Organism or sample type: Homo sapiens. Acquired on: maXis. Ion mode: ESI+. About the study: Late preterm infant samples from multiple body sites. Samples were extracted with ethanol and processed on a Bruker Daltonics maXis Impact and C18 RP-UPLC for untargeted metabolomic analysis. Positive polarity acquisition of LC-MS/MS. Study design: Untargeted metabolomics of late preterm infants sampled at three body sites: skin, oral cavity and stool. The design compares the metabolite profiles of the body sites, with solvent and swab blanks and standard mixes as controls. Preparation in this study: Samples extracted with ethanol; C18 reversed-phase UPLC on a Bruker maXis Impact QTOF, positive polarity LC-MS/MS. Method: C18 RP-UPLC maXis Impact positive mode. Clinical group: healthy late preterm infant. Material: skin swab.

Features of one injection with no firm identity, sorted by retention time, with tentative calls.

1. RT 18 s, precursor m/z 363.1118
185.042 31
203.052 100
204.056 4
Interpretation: Ranked ion formulas (unconfirmed): C16H19N4O4S+ (97% of fragment height).

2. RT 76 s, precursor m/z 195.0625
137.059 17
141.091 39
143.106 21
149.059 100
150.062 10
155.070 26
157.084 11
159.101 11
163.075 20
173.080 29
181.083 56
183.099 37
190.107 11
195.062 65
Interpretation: Tentative composition C8H12NaO4+. Another ion of the same compound would help confirm this. Much of the strong signal is not assigned to this ion.

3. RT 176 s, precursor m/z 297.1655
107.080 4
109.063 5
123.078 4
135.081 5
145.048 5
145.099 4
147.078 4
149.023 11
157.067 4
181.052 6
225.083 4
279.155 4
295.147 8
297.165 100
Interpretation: Precursor loses H2O to 279.155. Fragments with one fitting formula: 107.080 C3H11N2O2+.

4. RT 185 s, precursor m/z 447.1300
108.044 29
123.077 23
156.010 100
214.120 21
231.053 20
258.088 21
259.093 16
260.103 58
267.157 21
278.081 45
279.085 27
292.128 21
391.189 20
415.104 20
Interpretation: Precursor loses CH4O to 415.104.

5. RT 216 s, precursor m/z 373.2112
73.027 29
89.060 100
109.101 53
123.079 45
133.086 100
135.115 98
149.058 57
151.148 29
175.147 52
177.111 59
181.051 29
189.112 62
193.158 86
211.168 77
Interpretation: Fragments with one fitting formula: 89.060 C4H9O2+, 73.027 C3H5O2+. Possible markers: 89.060 (polyethylene glycol unit).

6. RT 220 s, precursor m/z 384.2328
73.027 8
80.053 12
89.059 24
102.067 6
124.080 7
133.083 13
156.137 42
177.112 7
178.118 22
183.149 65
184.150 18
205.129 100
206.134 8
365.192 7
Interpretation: Fragments with one fitting formula: 89.059 C4H9O2+, 73.027 C3H5O2+. Possible markers: 89.059 (polyethylene glycol unit).

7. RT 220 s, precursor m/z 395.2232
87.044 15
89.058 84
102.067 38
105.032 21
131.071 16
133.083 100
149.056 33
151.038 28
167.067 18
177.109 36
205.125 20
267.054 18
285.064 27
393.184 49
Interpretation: Fragments with one fitting formula: 89.058 C4H9O2+, 87.044 C4H7O2+. Possible markers: 89.058 (polyethylene glycol unit).

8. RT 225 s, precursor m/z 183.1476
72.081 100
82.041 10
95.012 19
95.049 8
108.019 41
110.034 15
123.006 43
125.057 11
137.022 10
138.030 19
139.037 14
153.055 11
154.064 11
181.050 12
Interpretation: The ion is C10H19N2O+. A better scan would help confirm this. Much of the strong signal is not assigned to this ion.

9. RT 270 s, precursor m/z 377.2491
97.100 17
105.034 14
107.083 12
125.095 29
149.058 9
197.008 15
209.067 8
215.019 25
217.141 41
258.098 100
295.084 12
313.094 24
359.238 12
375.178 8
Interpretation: Tentative composition C19H37O7+. A better scan would help confirm this. Much of the strong signal is not assigned to this ion.

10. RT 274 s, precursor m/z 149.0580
77.037 12 C6H5+ (C3H4O2 lost)
95.047 40 C6H7O+ (C3H2O lost)
105.035 100 C7H5O+ (C2H4O lost)
105.069 6 C8H9+ (CO2 lost)
106.035 6
149.056 22
Interpretation: The ion is C9H9O2+. A better scan would help confirm this. Confidence 0.96.
Chance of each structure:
2-Hydroxyethyl benzoate, O=C(OCCO)c1ccccc1 as [M+H-H2O]+ 22%
Vinyl benzoate, C=COC(=O)c1ccccc1 as [M+H]+ 15%
other 63%

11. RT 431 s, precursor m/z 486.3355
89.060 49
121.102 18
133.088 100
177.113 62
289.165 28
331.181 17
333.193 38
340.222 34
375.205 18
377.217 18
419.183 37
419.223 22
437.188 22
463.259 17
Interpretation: Fragments with one fitting formula: 121.102 C9H13+, 89.060 C4H9O2+. Possible markers: 89.060 (polyethylene glycol unit).

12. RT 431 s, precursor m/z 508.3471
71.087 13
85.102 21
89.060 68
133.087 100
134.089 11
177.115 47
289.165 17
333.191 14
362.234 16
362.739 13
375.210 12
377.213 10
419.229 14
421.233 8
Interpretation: Fragments with one fitting formula: 89.060 C4H9O2+, 85.102 C6H13+, 71.087 C5H11+. Possible markers: 89.060 (polyethylene glycol unit).

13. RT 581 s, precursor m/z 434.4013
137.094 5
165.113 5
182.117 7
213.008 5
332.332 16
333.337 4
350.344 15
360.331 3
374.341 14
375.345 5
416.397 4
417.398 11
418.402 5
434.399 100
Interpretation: Ranked ion formulas (unconfirmed): C28H52NO2+ (82% of fragment height). The first would be C28H51NO2 as [M+H]+. If C28H52NO2+: fragments: 374.341 C25H44NO+, 350.344 C23H44NO+, 332.332 C23H42N+, 182.117 C10H16NO2+, 137.094 C9H13O+.

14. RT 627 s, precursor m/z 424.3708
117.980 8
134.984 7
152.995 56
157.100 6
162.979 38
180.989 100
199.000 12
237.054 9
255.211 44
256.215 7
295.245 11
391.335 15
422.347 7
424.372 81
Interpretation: Unknown.

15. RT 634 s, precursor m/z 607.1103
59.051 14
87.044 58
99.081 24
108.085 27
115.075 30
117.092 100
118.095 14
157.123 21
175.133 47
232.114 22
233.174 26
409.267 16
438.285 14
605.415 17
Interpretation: Fragments with one fitting formula: 157.123 C9H17O2+, 87.044 C4H7O2+, 59.051 C3H7O+.

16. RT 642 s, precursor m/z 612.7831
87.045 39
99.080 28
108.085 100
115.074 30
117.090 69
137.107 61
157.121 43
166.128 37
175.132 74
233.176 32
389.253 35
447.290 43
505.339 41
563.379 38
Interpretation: Fragments with one fitting formula: 87.045 C4H7O2+.
